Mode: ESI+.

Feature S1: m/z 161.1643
Strong:
161.165 [C8H21N2O+ (precursor)]
Very strong:
116.107 [C6H14NO+]; 72.081 [C4H10N+]
Call: [M+H]+ of C8H20N2O; best candidate, uncertain: 2-[2-(dimethylamino)ethoxy]-N,N-dimethylethanamine, CN(C)CCOCCN(C)C. Likely class: Organonitrogen compounds. Confidence 0.67. RT = 37 s.
Candidates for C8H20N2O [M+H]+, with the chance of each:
  0.67 2-[2-(dimethylamino)ethoxy]-N,N-dimethylethanamine, CN(C)CCOCCN(C)C
  0.33 other

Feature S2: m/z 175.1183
Medium:
158.093 [C6H12N3O2+]; 158.081; 157.097; 156.964; 130.097 [C5H12N3O+]; 129.102; 124.938; 115.086 [C5H11N2O+]; 113.071 [C5H9N2O+]; 101.060; 98.984
Strong:
159.076; 151.938; 133.927; 70.065 [C4H8N+]
Very strong:
175.120 [C6H15N4O2+ (precursor)]; 116.071 [C5H10NO2+]; 60.056
Call: [M+H]+ of C6H14N4O2, probably Arginine, NC(N)=NCCCC(N)C(=O)O. Likely class: Carboxylic acids and derivatives. Confidence 0.71. RT = 38 s.
Candidates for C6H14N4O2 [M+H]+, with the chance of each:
  0.71 Arginine, NC(N)=NCCCC(N)C(=O)O
  0.29 other

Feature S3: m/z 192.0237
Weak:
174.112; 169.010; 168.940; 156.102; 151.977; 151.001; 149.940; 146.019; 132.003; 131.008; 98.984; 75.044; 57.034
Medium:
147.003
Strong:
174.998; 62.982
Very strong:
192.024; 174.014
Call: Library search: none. No confident formula. Precursor loses NH3 to 174.998, H2O to 174.014, CH3NO to 147.003, C5H7NO3 to 62.982. RT = 38 s

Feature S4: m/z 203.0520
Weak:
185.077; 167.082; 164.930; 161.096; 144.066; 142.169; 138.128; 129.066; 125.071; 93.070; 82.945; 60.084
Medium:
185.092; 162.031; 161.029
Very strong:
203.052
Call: Best ion formula, uncertain: C6H12NaO6+. This scan alone may not settle the call. RT = 39 s

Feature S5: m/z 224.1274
Weak:
177.956; 164.984; 164.930; 159.077; 155.975; 149.012; 142.061; 132.065; 131.002; 119.049
Medium:
182.951; 121.065 [C8H9O+]; 93.070 [C7H9+]; 79.054 [C6H7+]; 60.081 [C3H10N+]; 58.065 [C3H8N+]
Strong:
165.055 [C9H9O3+]
Very strong:
224.128 [C12H18NO3+ (precursor)]
Call: Ion formula C12H18NO3+; adduct and structure open. This scan alone may not settle the call. Confidence 0.96. RT = 40 s

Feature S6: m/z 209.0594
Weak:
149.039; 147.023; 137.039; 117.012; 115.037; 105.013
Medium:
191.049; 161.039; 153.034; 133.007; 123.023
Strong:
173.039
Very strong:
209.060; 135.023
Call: Likely calcium adduct ion: CaC8H13N2O2+. This scan alone may not settle the call. Confidence 0.69. RT = 41 s

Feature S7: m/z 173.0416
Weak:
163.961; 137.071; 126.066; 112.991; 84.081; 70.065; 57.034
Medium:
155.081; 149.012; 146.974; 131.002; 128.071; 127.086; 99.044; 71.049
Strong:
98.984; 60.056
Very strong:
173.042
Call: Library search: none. No confident formula. By mass alone: 71.049 C4H7O+, 57.034 C3H5O+. RT = 41 s

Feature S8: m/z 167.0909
Weak:
149.081 [C6H13O4+]; 105.055; 89.060; 83.049; 59.049
Medium:
167.092 [C6H15O5+ (precursor)]; 131.070 [C6H11O3+]; 119.070 [C5H11O3+]; 101.060 [C5H9O2+]; 87.044 [C4H7O2+]
Strong:
93.055 [C3H9O3+]
Very strong:
75.044 [C3H7O2+]; 57.034 [C3H5O+]
Call: [M+H]+ of C6H14O5, probably Diglycerol, OCC(O)COCC(O)CO. Likely class: Glycerolipids. Confidence 0.74. RT = 41 s.
Candidates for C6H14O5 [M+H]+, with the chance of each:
  0.74 Diglycerol, OCC(O)COCC(O)CO
  0.26 other

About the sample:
Species: Ceratotherium simum
MS platform: Q Exactive
Material: feces
Extract: 50% methanol
Method: LC-MS/MS, Q Exactive, DDA
Project: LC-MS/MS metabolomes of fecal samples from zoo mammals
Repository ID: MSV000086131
